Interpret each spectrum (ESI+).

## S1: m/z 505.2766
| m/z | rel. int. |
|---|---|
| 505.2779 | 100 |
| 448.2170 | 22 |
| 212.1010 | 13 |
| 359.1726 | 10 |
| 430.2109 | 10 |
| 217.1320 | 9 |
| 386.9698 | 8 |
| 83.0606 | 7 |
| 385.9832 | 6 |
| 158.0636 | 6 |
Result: By mass alone: 83.0606 C4H7N2+. Elutes at 1772 s.

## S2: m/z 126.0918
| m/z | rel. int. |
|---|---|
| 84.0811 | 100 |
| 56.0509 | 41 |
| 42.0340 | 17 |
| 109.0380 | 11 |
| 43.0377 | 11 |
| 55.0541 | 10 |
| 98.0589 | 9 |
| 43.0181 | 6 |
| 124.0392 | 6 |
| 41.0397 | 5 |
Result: Tentative composition C7H12NO+. May be an in-source fragment. (p = 0.57). Elutes at 1802 s.
Peaks:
  42.0340 C2H4N+
  43.0181 C2H3O+
  55.0541 C4H7+
  84.0811 C5H10N+

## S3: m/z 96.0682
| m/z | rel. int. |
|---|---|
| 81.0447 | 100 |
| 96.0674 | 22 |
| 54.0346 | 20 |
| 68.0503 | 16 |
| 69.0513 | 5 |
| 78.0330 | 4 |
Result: By mass alone: 81.0447 C4H5N2+, 68.0503 C4H6N+, 54.0346 C3H4N+. Elutes at 1825 s.

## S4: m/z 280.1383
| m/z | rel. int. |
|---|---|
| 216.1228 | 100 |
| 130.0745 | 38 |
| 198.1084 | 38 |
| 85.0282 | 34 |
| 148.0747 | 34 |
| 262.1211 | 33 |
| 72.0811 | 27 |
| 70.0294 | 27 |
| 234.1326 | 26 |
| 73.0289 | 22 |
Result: Likely formula C11H21NO7 ([M+H]+, ion C11H22NO7+). This scan alone may not settle the call. (p = 0.92). Elutes at 1838 s.
Possible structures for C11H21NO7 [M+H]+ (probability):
  N-(1-Deoxy-1-fructosyl)valine, CC(C)C(NCC1(O)OC(CO)C(O)C1O)C(=O)O 14%
  CC(C)C(NCC(=O)C(O)C(O)C(O)CO)C(=O)O 11%
  CC(C)C(N)C(=O)OCC1(O)OC(CO)C(O)C1O 6%
  CC(C)C(N)C(=O)OCC(=O)C(O)C(O)C(O)CO 4%
  N-(1-deoxy-fructopyranos-1-yl)-valine betaine, CC(C)C(NCC1(O)OCC(O)C(O)C1O)C(=O)O 3%
  not listed 62%
Peaks:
  70.0294 C3H4NO+
  72.0811 C4H10N+
  73.0289 C3H5O2+
  85.0282 C4H5O2+
  148.0747 C9H10NO+
  216.1228 C10H18NO4+
  234.1326 C10H20NO5+

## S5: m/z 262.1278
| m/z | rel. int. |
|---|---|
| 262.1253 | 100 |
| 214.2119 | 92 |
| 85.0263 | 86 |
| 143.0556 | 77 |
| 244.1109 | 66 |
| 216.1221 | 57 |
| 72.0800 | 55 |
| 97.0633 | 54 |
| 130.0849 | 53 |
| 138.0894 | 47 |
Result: Losses from the precursor: CH2O2 to 216.1221, C5H8O4 to 130.0849. By mass alone: 72.0800 C4H10N+. Elutes at 1859 s.

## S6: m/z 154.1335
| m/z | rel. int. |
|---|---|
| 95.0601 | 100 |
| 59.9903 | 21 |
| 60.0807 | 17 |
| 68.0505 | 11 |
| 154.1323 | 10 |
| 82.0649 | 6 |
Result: Tentatively 2-(1H-imidazol-5-yl)ethyl-trimethylazanium, C[N+](C)(C)CCc1cnc[nH]1 (C8H16N3, [M]+). (p = 0.62). Elutes at 1892 s.
Possible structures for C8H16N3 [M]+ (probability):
  2-(1H-imidazol-5-yl)ethyl-trimethylazanium, C[N+](C)(C)CCc1cnc[nH]1 62%
  not listed 38%
Peaks:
  60.0807 C3H10N+
  82.0649 C5H8N+
  95.0601 C5H7N2+
  154.1323 C8H16N3+ precursor

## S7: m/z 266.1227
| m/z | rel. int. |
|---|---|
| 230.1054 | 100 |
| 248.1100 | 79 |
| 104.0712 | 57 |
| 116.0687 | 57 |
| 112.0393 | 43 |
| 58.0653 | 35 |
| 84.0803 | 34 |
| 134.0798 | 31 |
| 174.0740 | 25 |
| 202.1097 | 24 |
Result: Tentative composition C10H20NO7+. Elutes at 1904 s.

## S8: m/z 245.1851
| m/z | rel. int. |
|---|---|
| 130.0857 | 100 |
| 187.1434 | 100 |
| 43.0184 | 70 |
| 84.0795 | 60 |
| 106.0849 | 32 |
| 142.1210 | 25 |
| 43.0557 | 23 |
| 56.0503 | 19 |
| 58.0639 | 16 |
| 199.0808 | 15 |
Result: By mass alone: 56.0503 C3H6N+, 43.0184 C2H3O+. Candidate ion formulas, none certain: C12H25N2O3+ (45% of fragment height). Elutes at 1941 s.

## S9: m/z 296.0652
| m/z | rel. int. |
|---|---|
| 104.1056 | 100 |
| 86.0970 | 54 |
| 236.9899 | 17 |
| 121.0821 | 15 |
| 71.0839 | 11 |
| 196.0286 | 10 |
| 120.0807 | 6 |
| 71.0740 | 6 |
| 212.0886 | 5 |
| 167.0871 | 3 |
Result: Ion formula C8H20KNO6P+; adduct and structure open. This ion alone may not settle the call. Elutes at 2001 s.

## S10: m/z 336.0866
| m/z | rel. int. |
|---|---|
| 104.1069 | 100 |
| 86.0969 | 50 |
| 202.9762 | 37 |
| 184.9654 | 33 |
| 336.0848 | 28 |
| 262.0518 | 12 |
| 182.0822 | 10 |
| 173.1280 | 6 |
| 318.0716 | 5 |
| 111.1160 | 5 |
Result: By mass alone: 111.1160 C8H15+, 104.1069 C5H14NO+, 86.0969 C5H12N+. Possible markers: 104.1069 (choline), 86.0969 (leucine or isoleucine immonium). Elutes at 2022 s.

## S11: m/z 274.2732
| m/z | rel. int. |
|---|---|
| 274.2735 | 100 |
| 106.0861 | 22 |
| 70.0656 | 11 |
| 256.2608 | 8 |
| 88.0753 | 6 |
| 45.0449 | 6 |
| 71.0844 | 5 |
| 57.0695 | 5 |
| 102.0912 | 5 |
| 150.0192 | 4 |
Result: [M+H]+ of C16H35NO2; a weak lead is Lauryldiethanolamine, CCCCCCCCCCCCN(CCO)CCO or something close to it. (p = 0.58). Elutes at 2071 s.
Possible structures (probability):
  Lauryldiethanolamine, CCCCCCCCCCCCN(CCO)CCO as [M+H]+ 58%
  Palmitic acid, CCCCCCCCCCCCCCCC(=O)O as [M+NH4]+ 27%
  Methyl pentadecanoate, CCCCCCCCCCCCCCC(=O)OC as [M+NH4]+ 5%
  not listed 10%
Peaks:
  57.0695 C4H9+
  70.0656 C4H8N+
  71.0844 C5H11+
  88.0753 C4H10NO+
  102.0912 C5H12NO+
  106.0861 C4H12NO2+
  274.2735 C16H36NO2+ precursor

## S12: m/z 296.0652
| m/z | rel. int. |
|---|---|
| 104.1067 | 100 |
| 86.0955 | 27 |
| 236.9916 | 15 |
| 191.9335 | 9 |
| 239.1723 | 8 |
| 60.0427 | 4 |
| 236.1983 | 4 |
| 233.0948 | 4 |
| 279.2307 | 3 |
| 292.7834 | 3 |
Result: Likely Glycero-3-phosphocholine, C[N+](C)(C)CCOP(=O)([O-])OCC(O)CO (C8H20NO6P, [M+K]+). (p = 0.84). Elutes at 2083 s.
Possible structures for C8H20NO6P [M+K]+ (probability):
  Glycero-3-phosphocholine, C[N+](C)(C)CCOP(=O)([O-])OCC(O)CO 84%
  not listed 16%
Peaks:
  86.0955 C5H12N+
  104.1067 C5H14NO+ choline
  236.9916 C5H11KO6P+ (piece *CCOP(=O)([O-])OCC(O)CO)

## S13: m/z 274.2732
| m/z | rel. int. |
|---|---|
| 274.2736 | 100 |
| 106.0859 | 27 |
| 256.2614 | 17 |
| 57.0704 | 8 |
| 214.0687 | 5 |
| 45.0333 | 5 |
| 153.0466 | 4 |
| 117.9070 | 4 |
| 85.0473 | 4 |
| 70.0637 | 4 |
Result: Likely formula C16H35NO2 ([M+H]+, ion C16H36NO2+). Elutes at 2250 s.

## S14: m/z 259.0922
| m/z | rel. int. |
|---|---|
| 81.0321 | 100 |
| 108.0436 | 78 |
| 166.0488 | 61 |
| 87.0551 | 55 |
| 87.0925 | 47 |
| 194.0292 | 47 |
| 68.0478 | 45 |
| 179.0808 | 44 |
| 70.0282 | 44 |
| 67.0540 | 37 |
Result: Tentative composition C10H15N2O6+. (p = 0.75). Elutes at 2475 s.
Possible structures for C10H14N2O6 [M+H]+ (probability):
  CN1C(=O)OC2C(O)C3OC(=O)N(C)C3C(O)C21 7%
  CN1C(=O)OC2C1C(O)C(O)C1OC(=O)N(C)C12 5%
  not listed 88%
Peaks:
  67.0540 C5H7+
  70.0282 C3H4NO+
  87.0551 C3H7N2O+
  87.0925 C4H11N2+
  108.0436 C6H6NO+
  166.0488 C8H8NO3+
  179.0808 C9H11N2O2+

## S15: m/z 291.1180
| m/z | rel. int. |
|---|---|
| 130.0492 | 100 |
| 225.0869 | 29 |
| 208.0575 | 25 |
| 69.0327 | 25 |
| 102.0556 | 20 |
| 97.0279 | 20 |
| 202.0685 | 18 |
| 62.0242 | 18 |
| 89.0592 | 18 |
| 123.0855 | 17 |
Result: By mass alone: 130.0492 C5H8NO3+, 102.0556 C4H8NO2+, 89.0592 C4H9O2+. Possible markers: 89.0592 (polyethylene glycol unit). Elutes at 2481 s.

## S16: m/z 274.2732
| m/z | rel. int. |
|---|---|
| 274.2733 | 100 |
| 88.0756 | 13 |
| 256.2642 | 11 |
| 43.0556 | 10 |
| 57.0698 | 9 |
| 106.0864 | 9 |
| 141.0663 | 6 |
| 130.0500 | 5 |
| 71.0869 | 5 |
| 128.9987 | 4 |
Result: [M+H]+ of C16H35NO2; a weak lead is Lauryldiethanolamine, CCCCCCCCCCCCN(CCO)CCO or something close to it. Elutes at 2486 s.

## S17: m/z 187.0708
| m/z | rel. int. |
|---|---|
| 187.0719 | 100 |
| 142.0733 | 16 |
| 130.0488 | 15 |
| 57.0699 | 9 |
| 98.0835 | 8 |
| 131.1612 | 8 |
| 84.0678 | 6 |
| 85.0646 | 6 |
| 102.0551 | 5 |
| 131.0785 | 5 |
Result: Likely formula C7H10N2O4 ([M+H]+, ion C7H11N2O4+). (p = 0.70). Elutes at 2516 s.
Peaks:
  57.0699 C4H9+
  85.0646 C5H9O+
  102.0551 C4H8NO2+
  130.0488 C5H8NO3+
  187.0719 C7H11N2O4+ precursor

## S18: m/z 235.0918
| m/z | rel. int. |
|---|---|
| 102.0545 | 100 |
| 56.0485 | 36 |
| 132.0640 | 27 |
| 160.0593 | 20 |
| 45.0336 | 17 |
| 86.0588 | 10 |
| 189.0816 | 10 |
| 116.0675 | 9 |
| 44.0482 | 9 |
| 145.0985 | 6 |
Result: Tentatively Ethylenediaminetriacetic acid, O=C(O)CNCCN(CC(=O)O)CC(=O)O (C8H14N2O6, [M+H]+). Class: Carboxylic acids and derivatives. (p = 0.68). Elutes at 2562 s.
Possible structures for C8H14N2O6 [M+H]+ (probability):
  Ethylenediaminetriacetic acid, O=C(O)CNCCN(CC(=O)O)CC(=O)O 68%
  not listed 32%
Peaks:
  45.0336 C2H5O+
  56.0485 C3H6N+
  102.0545 C4H8NO2+
  160.0593 C6H10NO4+

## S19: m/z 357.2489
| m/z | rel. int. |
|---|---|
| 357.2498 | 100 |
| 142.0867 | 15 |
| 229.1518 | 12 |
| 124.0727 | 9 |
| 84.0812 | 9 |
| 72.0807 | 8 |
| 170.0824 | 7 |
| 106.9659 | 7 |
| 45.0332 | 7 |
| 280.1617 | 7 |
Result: By mass alone: 142.0867 C7H12NO2+, 84.0812 C5H10N+, 72.0807 C4H10N+, 45.0332 C2H5O+. Possible markers: 84.0812 (lysine or pipecolate immonium). Elutes at 2563 s.

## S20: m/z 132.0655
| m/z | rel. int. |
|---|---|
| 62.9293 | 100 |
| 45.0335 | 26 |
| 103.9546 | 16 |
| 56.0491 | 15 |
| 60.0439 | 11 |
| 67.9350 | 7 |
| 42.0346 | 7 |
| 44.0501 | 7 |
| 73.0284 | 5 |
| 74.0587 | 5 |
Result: Likely formula C5H9NO3 ([M+H]+, ion C5H10NO3+). Some main peaks are unassigned, so the spectrum may be mixed. Elutes at 2569 s.

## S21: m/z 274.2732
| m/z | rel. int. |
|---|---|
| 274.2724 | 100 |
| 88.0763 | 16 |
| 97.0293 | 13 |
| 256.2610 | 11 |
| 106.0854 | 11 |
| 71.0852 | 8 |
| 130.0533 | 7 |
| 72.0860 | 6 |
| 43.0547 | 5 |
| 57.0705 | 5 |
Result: [M+H]+ of C16H35NO2; a weak lead is Lauryldiethanolamine, CCCCCCCCCCCCN(CCO)CCO or something close to it. Elutes at 2590 s.

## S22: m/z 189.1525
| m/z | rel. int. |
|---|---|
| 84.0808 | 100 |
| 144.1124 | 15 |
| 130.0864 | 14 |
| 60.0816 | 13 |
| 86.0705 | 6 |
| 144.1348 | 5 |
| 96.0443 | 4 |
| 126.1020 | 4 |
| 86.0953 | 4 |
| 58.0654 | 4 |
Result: Unassigned. Elutes at 2615 s.

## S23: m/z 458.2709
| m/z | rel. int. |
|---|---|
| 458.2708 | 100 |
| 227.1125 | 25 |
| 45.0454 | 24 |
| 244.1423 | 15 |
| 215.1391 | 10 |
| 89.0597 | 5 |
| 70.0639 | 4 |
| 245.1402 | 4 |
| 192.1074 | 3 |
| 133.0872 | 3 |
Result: Likely formula C19H35N7O6 ([M+H]+, ion C19H36N7O6+). This scan alone may not settle the call. (p = 0.90). Elutes at 2615 s.
Possible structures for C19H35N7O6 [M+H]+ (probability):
  CC(C)C(NC(=O)C1CCCN1C(=O)C(CCCNC(=N)N)NC(=O)C(N)CO)C(=O)O (in silico) 15%
  not listed 85%
Peaks:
  89.0597 C4H9O2+
  215.1391 C10H19N2O3+
  245.1402 C13H17N4O+
  458.2708 C19H36N7O6+ precursor

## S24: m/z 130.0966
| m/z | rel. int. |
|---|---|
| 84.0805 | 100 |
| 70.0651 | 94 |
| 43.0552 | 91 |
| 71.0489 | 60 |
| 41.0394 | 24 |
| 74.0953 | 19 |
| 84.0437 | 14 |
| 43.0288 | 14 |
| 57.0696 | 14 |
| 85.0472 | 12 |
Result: Likely formula C5H11N3O ([M+H]+, ion C5H12N3O+). (p = 0.93). Elutes at 2634 s.
Possible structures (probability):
  4-guanidinobutanal, N=C(N)NCCCC=O as [M+H]+ 34%
  1-(diaminomethylidene)pyrrolidin-1-ium-2-ol, NC(N)=[N+]1CCCC1O as [M+H]+ 11%
  not listed 55%
Peaks:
  41.0394 C3H5+
  43.0552 C3H7+
  57.0696 C4H9+
  70.0651 C4H8N+
  71.0489 C4H7O+
  74.0953 C4H12N+
  84.0437 C4H6NO+

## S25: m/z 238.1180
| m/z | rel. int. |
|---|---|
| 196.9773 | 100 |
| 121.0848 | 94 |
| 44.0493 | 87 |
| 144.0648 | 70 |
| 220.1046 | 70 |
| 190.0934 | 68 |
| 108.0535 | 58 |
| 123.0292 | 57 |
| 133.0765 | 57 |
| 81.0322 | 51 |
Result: By mass alone: 144.0648 C6H10NO3+, 121.0848 C5H13O3+, 44.0493 C2H6N+. Elutes at 2636 s.

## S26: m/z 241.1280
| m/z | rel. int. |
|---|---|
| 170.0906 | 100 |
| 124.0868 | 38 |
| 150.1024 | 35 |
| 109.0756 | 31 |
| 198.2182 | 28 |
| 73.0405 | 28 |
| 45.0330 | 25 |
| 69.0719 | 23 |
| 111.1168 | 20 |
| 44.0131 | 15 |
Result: Likely formula C10H16N4O3 ([M+H]+, ion C10H17N4O3+). (p = 0.99). Elutes at 2640 s.
Possible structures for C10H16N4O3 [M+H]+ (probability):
  Anserine, Cn1cncc1CC(NC(=O)CCN)C(=O)O 30%
  Balenine, Cn1cnc(CC(NC(=O)CCN)C(=O)O)c1 11%
  CC(N)C(=O)NC(Cc1cn(C)cn1)C(=O)O (in silico) 3%
  not listed 56%
Peaks:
  44.0131 CH2NO+
  45.0330 C2H5O+
  73.0405 C2H5N2O+
  109.0756 C6H9N2+
  111.1168 C8H15+
  124.0868 C6H10N3+
  150.1024 C8H12N3+

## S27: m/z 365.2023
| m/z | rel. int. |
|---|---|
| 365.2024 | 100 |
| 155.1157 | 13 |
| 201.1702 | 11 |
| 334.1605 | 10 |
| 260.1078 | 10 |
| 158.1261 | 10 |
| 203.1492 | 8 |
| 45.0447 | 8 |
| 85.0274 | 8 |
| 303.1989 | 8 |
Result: Losses from the precursor: CH5N to 334.1605, C6H10O5 to 203.1492. Elutes at 2648 s.

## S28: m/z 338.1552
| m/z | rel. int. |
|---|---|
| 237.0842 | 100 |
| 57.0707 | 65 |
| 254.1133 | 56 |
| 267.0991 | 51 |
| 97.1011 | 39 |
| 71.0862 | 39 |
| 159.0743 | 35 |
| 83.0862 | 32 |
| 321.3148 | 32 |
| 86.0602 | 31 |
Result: Likely formula C12H23N3O8 ([M+H]+, ion C12H24N3O8+). This scan alone may not settle the call. (p = 0.75). Elutes at 2656 s.
Peaks:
  57.0707 C4H9+
  71.0862 C5H11+
  83.0862 C6H11+
  86.0602 C4H8NO+
  97.1011 C7H13+
  254.1133 C11H16N3O4+

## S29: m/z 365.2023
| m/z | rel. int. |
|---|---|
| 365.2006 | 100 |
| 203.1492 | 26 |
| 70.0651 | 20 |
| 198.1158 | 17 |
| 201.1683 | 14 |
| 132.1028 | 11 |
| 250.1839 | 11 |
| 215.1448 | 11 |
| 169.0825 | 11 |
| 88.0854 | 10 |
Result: Losses from the precursor: C6H10O5 to 203.1492. By mass alone: 132.1028 C6H14NO2+, 70.0651 C4H8N+. Possible markers: 70.0651 (proline immonium). Candidate ion formulas, none certain: C14H29N4O7+ (58% of fragment height). Elutes at 2686 s.

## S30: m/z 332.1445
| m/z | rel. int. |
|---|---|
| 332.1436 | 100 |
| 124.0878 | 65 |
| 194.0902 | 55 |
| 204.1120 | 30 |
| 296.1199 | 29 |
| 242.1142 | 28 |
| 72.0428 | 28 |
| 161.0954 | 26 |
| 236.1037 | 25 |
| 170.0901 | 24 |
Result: Tentative composition C13H22N3O7+. (p = 0.57). Elutes at 2775 s.
Peaks:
  161.0954 C11H13O+
  204.1120 C11H14N3O+
  236.1037 C11H14N3O3+
  242.1142 C10H16N3O4+
  332.1436 C13H22N3O7+ precursor

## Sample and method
Organism or sample type: Homo sapiens
Acquired on: 6545 Q-TOF LC/MS
Study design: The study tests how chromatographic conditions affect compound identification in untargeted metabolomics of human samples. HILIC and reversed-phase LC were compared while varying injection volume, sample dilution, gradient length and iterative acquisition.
Sample metadata: dose: 20 uL injection
Project: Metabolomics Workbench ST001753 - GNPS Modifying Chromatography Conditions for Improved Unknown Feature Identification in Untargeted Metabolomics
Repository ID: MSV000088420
